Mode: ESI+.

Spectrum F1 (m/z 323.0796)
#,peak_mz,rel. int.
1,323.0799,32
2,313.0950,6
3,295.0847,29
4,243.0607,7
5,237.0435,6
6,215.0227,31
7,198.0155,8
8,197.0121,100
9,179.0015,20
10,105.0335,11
Reads as metal adduct ion. (p = 0.71). It comes off at 179 s.

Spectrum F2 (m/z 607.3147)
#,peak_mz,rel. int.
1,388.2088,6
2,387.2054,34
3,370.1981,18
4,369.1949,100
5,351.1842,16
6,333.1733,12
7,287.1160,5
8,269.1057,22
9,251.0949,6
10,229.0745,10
Candidate ion formulas, none certain: C29H53O9P2+ 0.21. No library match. It comes off at 179 s.

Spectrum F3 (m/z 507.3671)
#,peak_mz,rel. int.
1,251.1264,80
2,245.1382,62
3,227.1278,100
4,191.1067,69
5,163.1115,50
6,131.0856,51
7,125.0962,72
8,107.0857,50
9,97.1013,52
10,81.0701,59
C30H51O6+; most likely C30H50O6 as [M+H]+. No structure assigned. (p = 0.76). It comes off at 179 s.
Peaks: 81.0701 C6H9+; 97.1013 C7H13+; 107.0857 C8H11+; 125.0962 C8H13O+; 131.0856 C10H11+; 163.1115 C11H15O+; 191.1067 C12H15O2+; 227.1278 C12H19O4+; 245.1382 C12H21O5+; 251.1264 C14H19O4+

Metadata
Organism: Homo sapiens
Mass spectrometer: Q Exactive
Run details: time: day 4; method: C18 reverse phase, positive ESI, Q Exactive; material: arm skin swab; extract: ethanol-water (9:1)
Keywords: SEED, untargeted metabolomics, fecal
MassIVE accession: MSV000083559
